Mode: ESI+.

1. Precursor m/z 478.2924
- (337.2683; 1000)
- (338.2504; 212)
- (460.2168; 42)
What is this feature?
Best ion formula, uncertain: C23H45NO7P+. This scan alone may not settle the call. Retention 40.5 min. CE 35.

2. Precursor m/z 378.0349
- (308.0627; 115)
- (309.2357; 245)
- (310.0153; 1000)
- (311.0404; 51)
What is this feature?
Likely inorganic or metal-containing ion. This scan alone may not settle the call. Retention 40.5 min. CE 35.

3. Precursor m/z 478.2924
- (337.3080; 1000) C22H41O2+
- (338.3038; 197) C21H40NO2+
- (460.1502; 41)
What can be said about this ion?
Tentatively the lipid LPE 18:2 (C23H44NO7P, [M+H]+). This scan alone may not settle the call. Retention 40.6 min. CE 35.

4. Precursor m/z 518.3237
- (184.0851; 1000)
- (185.0960; 44) C13H13O+
- (500.3522; 504)
- (501.3185; 108)
Identity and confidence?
Tentatively the lipid LPC 18:3 (C26H48NO7P, [M+H]+). This scan alone may not settle the call. Retention 40.6 min. CE 35.

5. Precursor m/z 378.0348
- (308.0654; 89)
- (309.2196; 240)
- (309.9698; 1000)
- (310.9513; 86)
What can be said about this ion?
Likely inorganic or metal-containing ion. This scan alone may not settle the call. Retention 40.6 min. CE 35.

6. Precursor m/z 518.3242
- (184.1095; 1000) C6H19NO3P+
- (185.0635; 25)
- (500.3483; 562)
- (501.3747; 69)
Best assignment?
Tentatively the lipid LPC 18:3 (C26H48NO7P, [M+H]+). This scan alone may not settle the call. Retention 40.6 min. CE 35.

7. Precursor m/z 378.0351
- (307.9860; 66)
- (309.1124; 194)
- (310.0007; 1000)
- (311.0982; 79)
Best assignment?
Likely inorganic or metal-containing ion. This scan alone may not settle the call. Retention 40.6 min. CE 35.

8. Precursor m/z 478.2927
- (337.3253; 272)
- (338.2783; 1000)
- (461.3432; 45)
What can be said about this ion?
Best ion formula, uncertain: C23H45NO7P+. This scan alone may not settle the call. Retention 40.6 min. CE 35.

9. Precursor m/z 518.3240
- (184.0638; 1000)
- (185.0742; 38)
- (500.3102; 551) C26H47NO6P+ (loss of H2O)
- (501.3792; 97)
Which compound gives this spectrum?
Tentatively the lipid LPC 18:3 (C26H48NO7P, [M+H]+). This scan alone may not settle the call. Retention 40.6 min. CE 35.

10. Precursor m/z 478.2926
- (337.2343; 1000) C20H33O4+
- (338.3192; 82)
- (460.1833; 47)
What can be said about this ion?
Best ion formula, uncertain: C23H45NO7P+. This scan alone may not settle the call. Retention 40.6 min. CE 35.

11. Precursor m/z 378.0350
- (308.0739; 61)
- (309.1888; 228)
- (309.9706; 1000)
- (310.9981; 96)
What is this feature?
Likely inorganic or metal-containing ion. This scan alone may not settle the call. Retention 40.6 min. CE 35.

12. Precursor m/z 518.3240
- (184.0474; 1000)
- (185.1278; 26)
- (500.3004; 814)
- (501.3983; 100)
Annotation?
The ion is C26H49NO7P+. This scan alone may not settle the call. Some main peaks are unassigned, so the spectrum may be mixed. Retention 40.7 min. CE 35.

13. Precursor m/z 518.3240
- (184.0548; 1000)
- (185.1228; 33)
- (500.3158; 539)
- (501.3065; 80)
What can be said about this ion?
The ion is C26H49NO7P+. This scan alone may not settle the call. Some main peaks are unassigned, so the spectrum may be mixed. Retention 40.7 min. CE 35.

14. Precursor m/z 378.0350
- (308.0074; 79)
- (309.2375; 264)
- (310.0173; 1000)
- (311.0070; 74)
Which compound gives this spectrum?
Likely inorganic or metal-containing ion. This scan alone may not settle the call. Retention 40.7 min. CE 35.

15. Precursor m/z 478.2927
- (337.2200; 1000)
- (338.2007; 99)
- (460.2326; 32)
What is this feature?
Best ion formula, uncertain: C23H45NO7P+. This scan alone may not settle the call. Retention 40.7 min. CE 35.

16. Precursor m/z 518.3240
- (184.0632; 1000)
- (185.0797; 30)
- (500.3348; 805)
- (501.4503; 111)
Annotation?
The ion is C26H49NO7P+. Class: Glycerophospholipids. This scan alone may not settle the call. Retention 40.7 min. CE 35.

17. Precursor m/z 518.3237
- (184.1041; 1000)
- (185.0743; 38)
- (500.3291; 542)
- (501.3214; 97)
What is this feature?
The ion is C26H49NO7P+. This scan alone may not settle the call. Some main peaks are unassigned, so the spectrum may be mixed. Retention 40.7 min. CE 35.

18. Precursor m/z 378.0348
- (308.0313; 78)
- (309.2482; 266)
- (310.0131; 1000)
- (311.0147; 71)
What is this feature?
Likely inorganic or metal-containing ion. This scan alone may not settle the call. Retention 40.7 min. CE 35.

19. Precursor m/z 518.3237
- (184.0652; 1000)
- (185.1379; 37)
- (500.3183; 502) C26H47NO6P+ (loss of H2O)
- (501.2988; 96) C26H46O7P+ (loss of NH3)
Identity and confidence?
Tentatively the lipid LPC 18:3 (C26H48NO7P, [M+H]+). This scan alone may not settle the call. Retention 40.7 min. CE 35.

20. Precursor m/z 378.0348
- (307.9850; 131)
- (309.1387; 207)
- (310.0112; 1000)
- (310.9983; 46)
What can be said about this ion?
Likely inorganic or metal-containing ion. This scan alone may not settle the call. Retention 40.7 min. CE 35.

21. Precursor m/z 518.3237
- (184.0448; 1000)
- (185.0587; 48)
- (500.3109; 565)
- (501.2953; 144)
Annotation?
The ion is C26H49NO7P+. This scan alone may not settle the call. Retention 40.7 min. CE 35.

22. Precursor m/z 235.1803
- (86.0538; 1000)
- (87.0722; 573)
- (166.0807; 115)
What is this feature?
Best ion formula, uncertain: C14H23N2O+. Some main peaks are unassigned, so the spectrum may be mixed. Retention 40.7 min. CE 35.

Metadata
Listed for the study as a whole: Jatropha curcas, blank sample
Instrument: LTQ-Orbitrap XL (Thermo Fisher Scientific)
Sample metadata: dev stage: stage 2; tissue: fruit; organism: Jatropha curcas; isolate: KDRI2022_SE15_JC0002
Title: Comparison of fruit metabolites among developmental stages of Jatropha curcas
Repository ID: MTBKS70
